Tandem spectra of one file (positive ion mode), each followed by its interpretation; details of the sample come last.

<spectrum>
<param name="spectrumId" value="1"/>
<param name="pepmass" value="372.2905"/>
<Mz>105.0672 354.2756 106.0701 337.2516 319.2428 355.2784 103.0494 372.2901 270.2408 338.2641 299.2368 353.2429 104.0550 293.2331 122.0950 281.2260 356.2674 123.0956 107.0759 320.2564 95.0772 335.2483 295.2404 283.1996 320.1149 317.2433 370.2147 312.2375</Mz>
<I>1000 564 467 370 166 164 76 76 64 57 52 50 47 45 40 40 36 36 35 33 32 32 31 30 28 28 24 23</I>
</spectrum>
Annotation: Composition C24H38NO2+; not identified further. This scan alone may not settle the call. Some main peaks are unassigned, so the spectrum may be mixed. RT = 868 s

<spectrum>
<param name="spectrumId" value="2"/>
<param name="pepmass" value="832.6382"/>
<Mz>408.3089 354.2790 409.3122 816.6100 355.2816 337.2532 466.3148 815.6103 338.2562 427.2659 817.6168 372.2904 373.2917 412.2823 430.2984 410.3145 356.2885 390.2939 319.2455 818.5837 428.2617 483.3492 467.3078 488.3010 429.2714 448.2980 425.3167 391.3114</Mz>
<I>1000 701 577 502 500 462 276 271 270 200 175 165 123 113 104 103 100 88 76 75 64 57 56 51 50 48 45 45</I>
<assignment>"" "C24H36NO+" "C28H41O2+" "C47H82N3O8+ loss of CH4" "" "C24H33O+" "" "C48H83N2O8+ loss of NH3" "" "C30H35O2+" "C47H83N3O8+•" "C24H38NO2+" "C28H37+" "" "" "" "" "" "" "" "C29H34NO2+" "C31H47O4+" "" "C28H42NO6+" "" "" "C27H41N2O2+" "C27H39N2+"</assignment>
</spectrum>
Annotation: Ion formula probably C48H86N3O8+. Another ion of the same compound would help confirm this. Confidence 0.60. RT = 869 s

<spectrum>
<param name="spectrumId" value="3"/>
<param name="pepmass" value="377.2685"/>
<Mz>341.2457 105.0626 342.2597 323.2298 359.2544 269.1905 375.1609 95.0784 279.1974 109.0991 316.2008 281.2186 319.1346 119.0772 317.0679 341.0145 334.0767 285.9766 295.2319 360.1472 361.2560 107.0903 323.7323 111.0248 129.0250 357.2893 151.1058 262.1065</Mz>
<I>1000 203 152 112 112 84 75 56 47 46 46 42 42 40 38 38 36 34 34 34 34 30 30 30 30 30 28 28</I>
<assignment>"C23H33O2+ loss of 2 H2O" "" "" "" "" "" "" "" "C17H27O3+ loss of C6H10O" "" "" "" "" "" "" "" "" "" "" "" "" "" "" "" "" "" "" ""</assignment>
</spectrum>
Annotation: Ion formula probably C23H37O4+. Confidence 0.84. RT = 889 s

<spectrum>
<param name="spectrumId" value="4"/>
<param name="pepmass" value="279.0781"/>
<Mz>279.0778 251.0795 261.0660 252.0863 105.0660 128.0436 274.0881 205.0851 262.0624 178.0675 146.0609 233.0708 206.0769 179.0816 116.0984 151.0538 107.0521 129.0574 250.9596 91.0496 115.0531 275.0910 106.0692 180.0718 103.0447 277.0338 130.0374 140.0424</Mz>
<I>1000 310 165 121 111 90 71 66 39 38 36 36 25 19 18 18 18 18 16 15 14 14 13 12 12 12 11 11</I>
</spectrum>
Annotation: Ion formula probably C16H11N2O3+. This scan alone may not settle the call. RT = 894 s

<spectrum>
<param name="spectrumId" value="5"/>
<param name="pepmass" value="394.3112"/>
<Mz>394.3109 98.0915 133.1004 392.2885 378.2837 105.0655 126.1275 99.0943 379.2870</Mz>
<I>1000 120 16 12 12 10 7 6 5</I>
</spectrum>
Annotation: Composition C27H40NO+; not identified further. This scan alone may not settle the call. RT = 897 s

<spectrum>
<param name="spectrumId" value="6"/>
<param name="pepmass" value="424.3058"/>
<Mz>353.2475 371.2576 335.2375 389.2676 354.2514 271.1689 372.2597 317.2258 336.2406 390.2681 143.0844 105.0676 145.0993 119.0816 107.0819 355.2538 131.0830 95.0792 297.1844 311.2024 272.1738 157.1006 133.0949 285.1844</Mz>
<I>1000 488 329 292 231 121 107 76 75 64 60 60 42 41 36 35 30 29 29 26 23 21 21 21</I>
<assignment>"C24H33O2+ loss of H9NO3" "C24H35O3+ loss of 2 H2O + NH3" "C24H31O+ loss of H11NO4" "C24H37O4+ loss of H2O + NH3" "" "" "" "" "" "" "" "" "" "" "" "" "" "" "" "" "" "" "" ""</assignment>
</spectrum>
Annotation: Likely 7-Ketodeoxycholic acid, CC(CCC(=O)O)C1CCC2C3C(=O)CC4CC(O)CCC4(C)C3CC(O)C12C or a close isomer (C24H38O5, [M+NH4]+). Likely class: Steroids and steroid derivatives. Confidence 0.85. RT = 900 s.
Chance of each structure for C24H38O5 [M+NH4]+: 7-Ketodeoxycholic acid, CC(CCC(=O)O)C1CCC2C3C(=O)CC4CC(O)CCC4(C)C3CC(O)C12C: 0.47 | other: 0.53

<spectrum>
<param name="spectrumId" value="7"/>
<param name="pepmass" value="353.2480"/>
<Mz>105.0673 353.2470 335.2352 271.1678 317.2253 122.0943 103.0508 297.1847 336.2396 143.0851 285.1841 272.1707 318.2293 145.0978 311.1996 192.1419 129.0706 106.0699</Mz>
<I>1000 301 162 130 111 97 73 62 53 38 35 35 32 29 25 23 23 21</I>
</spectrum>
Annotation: Ion formula probably C24H33O2+. Some main peaks are unassigned, so the spectrum may be mixed. RT = 901 s

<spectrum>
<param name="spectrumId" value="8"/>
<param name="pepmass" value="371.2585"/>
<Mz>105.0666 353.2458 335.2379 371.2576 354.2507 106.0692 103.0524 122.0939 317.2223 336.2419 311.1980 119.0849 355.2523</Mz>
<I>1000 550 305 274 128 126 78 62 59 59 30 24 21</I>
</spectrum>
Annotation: Composition C24H35O3+; not identified further. Possibly formed in the source. Some main peaks are unassigned, so the spectrum may be mixed. RT = 905 s

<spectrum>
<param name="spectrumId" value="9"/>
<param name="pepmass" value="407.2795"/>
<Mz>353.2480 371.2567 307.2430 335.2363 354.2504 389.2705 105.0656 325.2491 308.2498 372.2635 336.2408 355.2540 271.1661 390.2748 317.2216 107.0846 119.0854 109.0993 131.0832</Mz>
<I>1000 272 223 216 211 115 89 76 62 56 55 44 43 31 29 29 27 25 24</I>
<assignment>"C24H33O2+ loss of 3 H2O" "C24H35O3+ loss of 2 H2O" "C23H31+ loss of CH8O5" "C24H31O+ loss of H8O4" "" "C24H37O4+ loss of H2O" "" "" "" "" "" "" "" "" "" "" "" "" ""</assignment>
</spectrum>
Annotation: Likely 3-alpha-7-beta-12-keto, CC(CCC(=O)O)C1CCC2C3C(O)CC4CC(O)CCC4(C)C3CC(=O)C12C or a close isomer (C24H38O5, [M+H]+). Likely class: Steroids and steroid derivatives. Confidence 0.87. RT = 907 s.
Chance of each structure for C24H38O5 [M+H]+: 3-alpha-7-beta-12-keto, CC(CCC(=O)O)C1CCC2C3C(O)CC4CC(O)CCC4(C)C3CC(=O)C12C: 0.40 | 3alpha,12beta-Dihydroxy-11-oxo-5beta-cholan-24-oic Acid, CC(CCC(=O)O)C1CCC2C3CCC4CC(O)CCC4(C)C3C(=O)C(O)C12C: 0.04 | 3alpha,9alpha-Dihydroxy-11-oxo-5beta-cholan-24-oic Acid, CC(CCC(=O)O)C1CCC2C3CCC4CC(O)CCC4(C)C3(O)C(=O)CC12C: 0.03 | CC(CCC(=O)O)C1CCC2C3C(O)C(=O)C4CC(O)CCC4(C)C3CCC12C: 0.03 | other: 0.50

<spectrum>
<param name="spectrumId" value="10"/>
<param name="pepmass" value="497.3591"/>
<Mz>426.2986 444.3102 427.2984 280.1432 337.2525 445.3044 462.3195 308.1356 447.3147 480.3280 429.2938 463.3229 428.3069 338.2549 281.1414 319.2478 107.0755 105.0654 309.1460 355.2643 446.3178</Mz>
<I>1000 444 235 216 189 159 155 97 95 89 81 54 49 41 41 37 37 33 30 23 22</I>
<assignment>"" "C27H42NO4+ loss of 2 H2O + NH3" "C26H39N2O3+ loss of CH10O3" "C14H20N2O4+•" "C24H33O+ loss of C3H16N2O5" "C26H41N2O4+ loss of CH8O2" "C27H44NO5+ loss of H2O + NH3" "" "" "" "C22H41N2O6+ loss of C5H8" "" "" "" "" "" "" "" "" "" ""</assignment>
</spectrum>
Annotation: Likely Ala-CA, CC(NC(=O)CCC(C)C1CCC2C3C(O)CC4CC(O)CCC4(C)C3CC(O)C12C)C(=O)O or a close isomer (C27H45NO6, [M+NH4]+). Likely class: Steroids and steroid derivatives. Confidence 0.75. RT = 910 s

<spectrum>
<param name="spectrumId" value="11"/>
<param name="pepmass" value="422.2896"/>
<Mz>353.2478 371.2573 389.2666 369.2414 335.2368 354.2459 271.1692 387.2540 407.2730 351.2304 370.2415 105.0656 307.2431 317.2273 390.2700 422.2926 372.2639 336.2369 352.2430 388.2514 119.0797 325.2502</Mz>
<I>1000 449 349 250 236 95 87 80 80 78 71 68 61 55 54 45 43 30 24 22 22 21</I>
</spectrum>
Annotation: Ion C24H40NO5+, likely [M+NH4]+ of C24H36O5; structure open. RT = 911 s

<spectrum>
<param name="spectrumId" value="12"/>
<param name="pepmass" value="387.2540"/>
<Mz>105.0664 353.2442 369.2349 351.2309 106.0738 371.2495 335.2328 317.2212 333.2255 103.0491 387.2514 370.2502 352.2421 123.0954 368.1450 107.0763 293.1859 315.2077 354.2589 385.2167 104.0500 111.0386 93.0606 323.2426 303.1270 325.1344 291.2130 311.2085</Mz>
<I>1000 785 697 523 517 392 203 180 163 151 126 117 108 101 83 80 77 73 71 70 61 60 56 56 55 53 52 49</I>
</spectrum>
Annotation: Ion formula probably C24H35O4+. Some main peaks are unassigned, so the spectrum may be mixed. RT = 916 s

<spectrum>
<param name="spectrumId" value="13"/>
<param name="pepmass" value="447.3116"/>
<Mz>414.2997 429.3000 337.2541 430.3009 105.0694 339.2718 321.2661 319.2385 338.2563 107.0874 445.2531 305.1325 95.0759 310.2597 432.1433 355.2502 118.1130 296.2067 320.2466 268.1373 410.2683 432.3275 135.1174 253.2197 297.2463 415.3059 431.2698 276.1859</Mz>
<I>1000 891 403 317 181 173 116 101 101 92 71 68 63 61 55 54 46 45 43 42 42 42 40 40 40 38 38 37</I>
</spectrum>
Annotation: Ion formula probably C27H43O5+. RT = 921 s

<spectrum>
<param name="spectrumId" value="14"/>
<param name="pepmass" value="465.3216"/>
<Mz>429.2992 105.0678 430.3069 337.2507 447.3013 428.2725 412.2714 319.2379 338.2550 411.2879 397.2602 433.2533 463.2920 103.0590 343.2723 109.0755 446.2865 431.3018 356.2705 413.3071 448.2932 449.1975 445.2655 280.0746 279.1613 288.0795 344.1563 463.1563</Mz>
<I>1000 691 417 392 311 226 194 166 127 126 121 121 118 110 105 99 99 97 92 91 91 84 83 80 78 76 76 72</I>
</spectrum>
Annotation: Ion formula probably C27H45O6+. RT = 922 s

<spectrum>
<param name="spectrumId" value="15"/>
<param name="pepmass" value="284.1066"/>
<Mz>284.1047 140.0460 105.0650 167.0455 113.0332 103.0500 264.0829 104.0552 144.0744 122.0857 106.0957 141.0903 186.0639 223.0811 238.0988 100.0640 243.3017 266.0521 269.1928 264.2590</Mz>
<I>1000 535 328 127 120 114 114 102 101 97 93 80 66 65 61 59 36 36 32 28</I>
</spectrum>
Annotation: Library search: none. Tentative formulas, best first: C12H18N3O3S+ (score 0.23, explains 42%). Small ions: 105.0650 C3H9N2O2+, 103.0500 C3H7N2O2+. RT = 923 s

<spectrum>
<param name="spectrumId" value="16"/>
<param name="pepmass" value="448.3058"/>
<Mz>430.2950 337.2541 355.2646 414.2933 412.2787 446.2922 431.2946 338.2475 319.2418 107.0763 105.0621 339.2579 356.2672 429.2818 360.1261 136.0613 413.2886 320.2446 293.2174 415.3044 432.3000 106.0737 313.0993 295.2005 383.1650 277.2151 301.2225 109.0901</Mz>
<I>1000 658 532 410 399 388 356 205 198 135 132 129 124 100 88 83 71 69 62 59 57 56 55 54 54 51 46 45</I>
<assignment>"C26H40NO4+ loss of H2O" "C24H33O+ loss of C2H9NO4" "C24H35O2+ loss of C2H7NO3" "" "" "" "" "C23H32NO+ loss of C3H10O4" "C24H31+ loss of C2H11NO5" "" "" "" "" "" "" "C4H10NO4+" "" "" "" "" "" "" "" "" "" "C18H29O2+ loss of C8H13NO3" "" ""</assignment>
</spectrum>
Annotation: Ion C26H42NO5+, likely [M+H]+ of C26H41NO5; structure open. Likely class: Steroids and steroid derivatives. Confidence 0.80. RT = 926 s

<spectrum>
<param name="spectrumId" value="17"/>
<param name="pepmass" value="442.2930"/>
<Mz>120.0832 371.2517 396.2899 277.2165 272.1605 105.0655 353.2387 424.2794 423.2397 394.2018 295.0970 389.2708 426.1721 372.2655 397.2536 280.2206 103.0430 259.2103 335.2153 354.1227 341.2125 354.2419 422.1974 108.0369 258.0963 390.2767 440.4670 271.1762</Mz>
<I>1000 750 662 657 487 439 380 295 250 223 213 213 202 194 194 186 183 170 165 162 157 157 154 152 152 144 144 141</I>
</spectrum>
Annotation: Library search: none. Formula: undetermined. Losses from the precursor: CH2O2 to 396.2899. Small ions: 105.0655 C3H9N2O2+. RT = 943 s

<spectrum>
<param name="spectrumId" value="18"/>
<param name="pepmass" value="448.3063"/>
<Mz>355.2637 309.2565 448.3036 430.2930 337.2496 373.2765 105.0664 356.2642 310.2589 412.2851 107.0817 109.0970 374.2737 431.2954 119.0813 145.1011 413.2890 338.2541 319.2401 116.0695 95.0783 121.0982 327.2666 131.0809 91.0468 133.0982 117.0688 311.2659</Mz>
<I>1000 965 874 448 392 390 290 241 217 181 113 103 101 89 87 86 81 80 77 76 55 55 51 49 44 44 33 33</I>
<assignment>"C24H35O2+ loss of C2H7NO3" "C23H33+ loss of C3H9NO5" "C26H42NO5+ (precursor)" "C26H40NO4+ loss of H2O" "" "C24H37O3+ loss of C2H5NO2" "" "" "" "C26H38NO3+ loss of 2 H2O" "" "" "" "" "" "C11H13+" "" "" "C24H31+ loss of C2H11NO5" "" "" "" "C23H35O+ loss of C3H7NO4" "" "" "" "" ""</assignment>
</spectrum>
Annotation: Composition C26H42NO5+; not identified further. This scan alone may not settle the call. Confidence 0.92. RT = 947 s

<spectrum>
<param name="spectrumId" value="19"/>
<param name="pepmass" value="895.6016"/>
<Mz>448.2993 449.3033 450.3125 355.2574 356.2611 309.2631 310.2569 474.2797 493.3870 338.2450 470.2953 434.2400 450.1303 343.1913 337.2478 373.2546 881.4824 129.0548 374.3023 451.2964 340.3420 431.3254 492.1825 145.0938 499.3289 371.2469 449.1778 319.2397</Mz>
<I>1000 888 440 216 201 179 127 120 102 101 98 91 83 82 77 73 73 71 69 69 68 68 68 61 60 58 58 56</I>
<assignment>"C33H38N+" "" "" "C19H35N2O4+" "C23H34NO2+" "" "" "C34H36NO+" "" "C20H34O4+•" "C21H44NO10+" "C20H36NO9+" "" "C21H27O4+" "C19H33N2O3+" "C27H33O+" "" "C6H9O3+" "" "C28H39N2O3+" "" "C26H43N2O3+" "C31H26NO5+" "" "C27H47O8+" "C26H31N2+" "" "C19H31N2O2+"</assignment>
</spectrum>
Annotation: Ion formula probably C52H83N2O10+. Another ion of the same compound would help confirm this. Confidence 0.64. RT = 949 s

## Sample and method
Organism or sample type: Niallia circulans
MS platform: micrOTOF-Q II
Preparation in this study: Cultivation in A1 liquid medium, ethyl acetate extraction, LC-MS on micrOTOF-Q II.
Study design: Marine bacterial isolates were grown in A1 liquid medium and extracted with ethyl acetate for molecular networking. The runs cover different isolates plus a medium control.
Material: culture extract
Medium: A1 liquid medium
Extract: ethyl acetate
Project: Dataset Creation from GNPS Molcular Networking - LOTE03
MassIVE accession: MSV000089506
